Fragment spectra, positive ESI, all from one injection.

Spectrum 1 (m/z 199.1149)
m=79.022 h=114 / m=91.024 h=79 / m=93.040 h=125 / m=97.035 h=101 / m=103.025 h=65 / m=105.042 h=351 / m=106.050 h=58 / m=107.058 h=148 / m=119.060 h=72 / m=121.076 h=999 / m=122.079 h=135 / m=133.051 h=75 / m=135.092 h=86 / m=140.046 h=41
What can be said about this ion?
No confident match or formula. Eluted at 2.6 min.

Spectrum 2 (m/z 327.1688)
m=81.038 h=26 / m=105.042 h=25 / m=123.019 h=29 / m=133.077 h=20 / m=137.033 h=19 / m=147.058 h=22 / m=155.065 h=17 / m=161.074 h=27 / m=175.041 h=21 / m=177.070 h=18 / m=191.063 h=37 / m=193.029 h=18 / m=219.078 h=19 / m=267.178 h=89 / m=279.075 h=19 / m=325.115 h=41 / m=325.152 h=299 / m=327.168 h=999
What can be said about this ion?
Ion formula probably C17H24N2NaO3+. This scan alone may not settle the call. Eluted at 2.6 min.

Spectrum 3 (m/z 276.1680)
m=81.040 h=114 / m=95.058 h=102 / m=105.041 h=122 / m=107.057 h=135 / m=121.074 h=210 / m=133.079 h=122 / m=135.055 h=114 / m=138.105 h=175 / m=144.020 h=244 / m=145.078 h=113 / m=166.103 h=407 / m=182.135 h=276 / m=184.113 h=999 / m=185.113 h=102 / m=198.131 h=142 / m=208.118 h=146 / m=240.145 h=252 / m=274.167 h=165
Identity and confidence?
No confident match or formula. Eluted at 2.9 min.

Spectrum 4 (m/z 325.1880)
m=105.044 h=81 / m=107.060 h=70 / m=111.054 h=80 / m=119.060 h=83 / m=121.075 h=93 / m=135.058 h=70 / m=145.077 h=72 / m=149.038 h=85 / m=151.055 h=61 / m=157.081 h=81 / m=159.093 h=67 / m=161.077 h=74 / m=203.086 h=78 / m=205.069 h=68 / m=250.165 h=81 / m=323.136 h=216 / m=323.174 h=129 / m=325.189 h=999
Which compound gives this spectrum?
Fragments with one fitting formula: 107.060 C6H7N2+. Eluted at 3.0 min.

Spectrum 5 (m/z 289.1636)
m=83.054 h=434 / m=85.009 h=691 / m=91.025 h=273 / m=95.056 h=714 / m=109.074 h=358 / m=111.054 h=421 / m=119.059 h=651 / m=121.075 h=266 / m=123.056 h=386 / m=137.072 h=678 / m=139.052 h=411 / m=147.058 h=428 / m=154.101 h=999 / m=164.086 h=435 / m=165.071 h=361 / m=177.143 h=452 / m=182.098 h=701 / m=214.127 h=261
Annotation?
Fragments with one fitting formula: 123.056 C6H7N2O+. Eluted at 3.0 min.

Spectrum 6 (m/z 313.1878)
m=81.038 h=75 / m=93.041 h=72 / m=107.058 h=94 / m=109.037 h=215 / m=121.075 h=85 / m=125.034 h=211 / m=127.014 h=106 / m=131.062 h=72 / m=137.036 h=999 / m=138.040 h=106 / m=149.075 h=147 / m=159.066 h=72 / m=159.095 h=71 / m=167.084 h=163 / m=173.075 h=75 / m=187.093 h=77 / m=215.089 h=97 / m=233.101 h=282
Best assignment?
Fragments with one fitting formula: 125.034 C5H5N2O2+. Eluted at 3.1 min.

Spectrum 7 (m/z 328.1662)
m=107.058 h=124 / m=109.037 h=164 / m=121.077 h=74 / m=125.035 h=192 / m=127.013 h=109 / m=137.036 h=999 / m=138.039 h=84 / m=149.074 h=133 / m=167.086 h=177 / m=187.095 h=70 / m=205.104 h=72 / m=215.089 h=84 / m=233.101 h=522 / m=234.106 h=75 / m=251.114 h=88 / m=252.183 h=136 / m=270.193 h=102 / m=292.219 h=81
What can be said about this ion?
Fragments with one fitting formula: 167.086 C13H11+, 125.035 C5H5N2O2+. Eluted at 3.1 min.

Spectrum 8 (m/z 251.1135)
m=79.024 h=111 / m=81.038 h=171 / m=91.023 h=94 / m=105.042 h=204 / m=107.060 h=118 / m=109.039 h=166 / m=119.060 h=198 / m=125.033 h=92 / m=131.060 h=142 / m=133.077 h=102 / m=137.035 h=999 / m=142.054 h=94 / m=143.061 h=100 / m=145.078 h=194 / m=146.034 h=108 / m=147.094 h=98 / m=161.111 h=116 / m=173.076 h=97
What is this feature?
Fragments with one fitting formula: 131.060 C8H7N2+, 119.060 C7H7N2+, 109.039 C5H5N2O+, 107.060 C6H7N2+. Eluted at 3.1 min.

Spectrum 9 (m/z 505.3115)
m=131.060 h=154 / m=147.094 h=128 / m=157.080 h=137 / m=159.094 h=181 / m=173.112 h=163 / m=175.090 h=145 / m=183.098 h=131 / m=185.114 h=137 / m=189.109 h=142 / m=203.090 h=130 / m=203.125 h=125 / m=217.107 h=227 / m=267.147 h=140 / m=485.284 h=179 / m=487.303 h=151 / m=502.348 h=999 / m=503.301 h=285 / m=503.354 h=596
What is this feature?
Fragments with one fitting formula: 131.060 C8H7N2+. Eluted at 3.2 min.

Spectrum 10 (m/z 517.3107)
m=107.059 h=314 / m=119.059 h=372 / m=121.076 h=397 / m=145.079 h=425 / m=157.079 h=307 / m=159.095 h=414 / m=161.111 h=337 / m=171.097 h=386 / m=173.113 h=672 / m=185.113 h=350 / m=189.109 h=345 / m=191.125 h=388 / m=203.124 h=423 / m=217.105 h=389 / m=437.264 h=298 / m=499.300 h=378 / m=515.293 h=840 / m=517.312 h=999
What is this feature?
Losses from the precursor: H2O to 499.300. Fragments with one fitting formula: 121.076 C7H9N2+. Eluted at 3.4 min.

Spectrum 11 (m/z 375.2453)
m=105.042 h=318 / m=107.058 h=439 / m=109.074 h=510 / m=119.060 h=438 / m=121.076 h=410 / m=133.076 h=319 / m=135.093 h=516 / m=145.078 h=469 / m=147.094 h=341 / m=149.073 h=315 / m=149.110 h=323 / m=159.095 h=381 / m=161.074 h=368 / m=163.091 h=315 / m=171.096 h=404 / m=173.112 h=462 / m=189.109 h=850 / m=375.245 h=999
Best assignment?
Fragments with one fitting formula: 133.076 C8H9N2+, 121.076 C7H9N2+, 119.060 C7H7N2+. Eluted at 3.6 min.

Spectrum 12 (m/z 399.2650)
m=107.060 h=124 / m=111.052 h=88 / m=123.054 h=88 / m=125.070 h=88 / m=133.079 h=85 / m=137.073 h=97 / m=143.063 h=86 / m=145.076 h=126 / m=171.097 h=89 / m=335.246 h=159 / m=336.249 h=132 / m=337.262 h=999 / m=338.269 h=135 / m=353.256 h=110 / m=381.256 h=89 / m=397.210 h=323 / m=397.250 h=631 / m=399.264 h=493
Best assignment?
Ion C24H35N2O3+, likely [M+H]+ of C24H34N2O3; structure open. Eluted at 3.6 min.

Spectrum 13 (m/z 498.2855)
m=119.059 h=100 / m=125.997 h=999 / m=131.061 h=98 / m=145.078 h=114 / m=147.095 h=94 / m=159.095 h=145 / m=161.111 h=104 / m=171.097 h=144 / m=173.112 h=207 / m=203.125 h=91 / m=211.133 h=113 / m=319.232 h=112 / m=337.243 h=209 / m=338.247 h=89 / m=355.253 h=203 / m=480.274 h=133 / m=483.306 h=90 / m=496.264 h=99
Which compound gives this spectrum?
Losses from the precursor: H2O to 480.274. Fragments with one fitting formula: 131.061 C8H7N2+. Eluted at 3.7 min.

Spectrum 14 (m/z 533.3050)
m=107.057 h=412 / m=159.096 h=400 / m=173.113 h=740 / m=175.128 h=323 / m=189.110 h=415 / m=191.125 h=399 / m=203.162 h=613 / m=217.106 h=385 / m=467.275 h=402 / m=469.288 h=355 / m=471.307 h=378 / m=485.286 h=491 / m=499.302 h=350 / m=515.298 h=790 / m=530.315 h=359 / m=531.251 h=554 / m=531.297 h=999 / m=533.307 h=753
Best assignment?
Losses from the precursor: CH2O2 + H2O to 469.288. Eluted at 3.7 min.

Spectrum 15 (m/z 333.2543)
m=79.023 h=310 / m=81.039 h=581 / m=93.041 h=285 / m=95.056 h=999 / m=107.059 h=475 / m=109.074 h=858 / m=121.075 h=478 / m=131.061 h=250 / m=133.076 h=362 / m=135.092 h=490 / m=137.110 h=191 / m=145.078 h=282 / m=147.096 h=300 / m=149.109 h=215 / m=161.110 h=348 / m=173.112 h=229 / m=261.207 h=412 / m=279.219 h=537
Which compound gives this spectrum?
Fragments with one fitting formula: 133.076 C8H9N2+. Eluted at 3.8 min.

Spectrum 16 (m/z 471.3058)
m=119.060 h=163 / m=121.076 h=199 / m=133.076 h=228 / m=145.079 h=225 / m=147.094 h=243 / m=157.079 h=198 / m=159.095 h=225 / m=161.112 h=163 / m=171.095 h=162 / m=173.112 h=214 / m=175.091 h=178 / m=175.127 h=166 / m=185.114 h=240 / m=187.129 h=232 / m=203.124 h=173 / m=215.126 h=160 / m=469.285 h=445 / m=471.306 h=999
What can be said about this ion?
Fragments with one fitting formula: 133.076 C8H9N2+, 121.076 C7H9N2+, 119.060 C7H7N2+. Eluted at 3.8 min.

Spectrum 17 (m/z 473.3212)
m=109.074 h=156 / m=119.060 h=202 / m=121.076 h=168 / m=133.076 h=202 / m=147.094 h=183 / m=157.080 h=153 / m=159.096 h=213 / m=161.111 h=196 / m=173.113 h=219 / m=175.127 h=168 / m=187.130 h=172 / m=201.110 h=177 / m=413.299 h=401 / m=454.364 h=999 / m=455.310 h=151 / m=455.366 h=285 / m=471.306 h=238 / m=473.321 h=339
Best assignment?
Losses from the precursor: H2O to 455.310, C2H4O2 to 413.299. Fragments with one fitting formula: 133.076 C8H9N2+, 119.060 C7H7N2+. Eluted at 4.1 min.

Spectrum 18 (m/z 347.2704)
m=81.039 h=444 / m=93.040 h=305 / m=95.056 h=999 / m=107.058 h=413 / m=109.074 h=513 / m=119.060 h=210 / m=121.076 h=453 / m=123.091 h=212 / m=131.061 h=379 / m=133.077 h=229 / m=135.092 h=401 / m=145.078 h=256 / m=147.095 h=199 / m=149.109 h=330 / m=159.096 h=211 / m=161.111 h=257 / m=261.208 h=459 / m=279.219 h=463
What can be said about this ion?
Fragments with one fitting formula: 135.092 C8H11N2+, 131.061 C8H7N2+, 123.091 C7H11N2+. Eluted at 4.3 min.

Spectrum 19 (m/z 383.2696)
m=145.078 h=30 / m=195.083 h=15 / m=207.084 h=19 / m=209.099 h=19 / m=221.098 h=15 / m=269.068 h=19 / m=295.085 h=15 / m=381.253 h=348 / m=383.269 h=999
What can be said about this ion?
Formula candidates: C24H35N2O2+ (32% of fragment height). Eluted at 4.7 min.

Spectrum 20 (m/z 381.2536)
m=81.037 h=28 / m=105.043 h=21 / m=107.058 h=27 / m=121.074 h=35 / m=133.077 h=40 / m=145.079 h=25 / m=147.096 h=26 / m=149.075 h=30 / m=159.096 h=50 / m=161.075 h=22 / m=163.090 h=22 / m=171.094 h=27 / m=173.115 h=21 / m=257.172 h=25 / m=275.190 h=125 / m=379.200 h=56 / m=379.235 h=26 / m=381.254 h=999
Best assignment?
Unassigned. Eluted at 4.8 min.

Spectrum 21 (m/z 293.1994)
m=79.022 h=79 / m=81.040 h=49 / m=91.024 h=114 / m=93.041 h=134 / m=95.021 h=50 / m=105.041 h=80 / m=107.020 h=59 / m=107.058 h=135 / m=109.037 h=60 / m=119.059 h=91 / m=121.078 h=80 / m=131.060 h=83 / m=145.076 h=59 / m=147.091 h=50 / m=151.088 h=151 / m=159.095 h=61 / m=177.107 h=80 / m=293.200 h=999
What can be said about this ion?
Fragments with one fitting formula: 145.076 C9H9N2+, 131.060 C8H7N2+. Eluted at 4.9 min.

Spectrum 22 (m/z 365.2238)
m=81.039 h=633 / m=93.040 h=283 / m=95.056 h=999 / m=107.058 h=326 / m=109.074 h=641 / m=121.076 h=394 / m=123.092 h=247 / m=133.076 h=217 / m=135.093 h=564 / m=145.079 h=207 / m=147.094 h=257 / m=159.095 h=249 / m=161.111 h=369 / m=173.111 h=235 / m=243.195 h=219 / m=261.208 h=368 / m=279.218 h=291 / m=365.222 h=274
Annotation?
Fragments with one fitting formula: 133.076 C8H9N2+, 123.092 C7H11N2+, 121.076 C7H9N2+. Eluted at 4.9 min.

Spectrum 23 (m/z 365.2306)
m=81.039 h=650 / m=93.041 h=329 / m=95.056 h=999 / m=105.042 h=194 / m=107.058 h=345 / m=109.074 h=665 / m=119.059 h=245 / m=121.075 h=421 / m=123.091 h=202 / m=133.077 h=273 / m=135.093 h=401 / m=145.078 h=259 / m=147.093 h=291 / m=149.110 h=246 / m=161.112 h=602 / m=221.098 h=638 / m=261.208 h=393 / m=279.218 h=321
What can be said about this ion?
Fragments with one fitting formula: 123.091 C7H11N2+. Eluted at 5.0 min.

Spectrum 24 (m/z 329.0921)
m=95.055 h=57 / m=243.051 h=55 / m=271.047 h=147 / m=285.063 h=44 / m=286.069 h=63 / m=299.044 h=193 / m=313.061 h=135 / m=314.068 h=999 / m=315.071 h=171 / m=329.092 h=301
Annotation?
Formula candidates: C12H17N4O5S+ (45% of fragment height); C11H23O7P2+ (38% of fragment height). Eluted at 5.0 min.

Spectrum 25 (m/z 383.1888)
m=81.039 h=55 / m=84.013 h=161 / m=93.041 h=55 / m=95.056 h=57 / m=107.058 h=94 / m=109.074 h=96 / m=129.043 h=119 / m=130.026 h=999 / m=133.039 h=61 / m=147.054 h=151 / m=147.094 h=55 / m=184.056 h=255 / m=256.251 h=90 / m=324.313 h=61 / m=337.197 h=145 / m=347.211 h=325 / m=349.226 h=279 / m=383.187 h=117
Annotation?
Losses from the precursor: HCl to 347.211. Fragments with one fitting formula: 133.039 C7H5N2O+. Eluted at 5.3 min.

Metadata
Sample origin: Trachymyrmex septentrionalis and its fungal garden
Instrument: impact HD
Sample: latitude and longitude as deposited: 39.87 N, 74.53 W; material: fungus garden; extract: dichloromethane:methanol 2:1
Project: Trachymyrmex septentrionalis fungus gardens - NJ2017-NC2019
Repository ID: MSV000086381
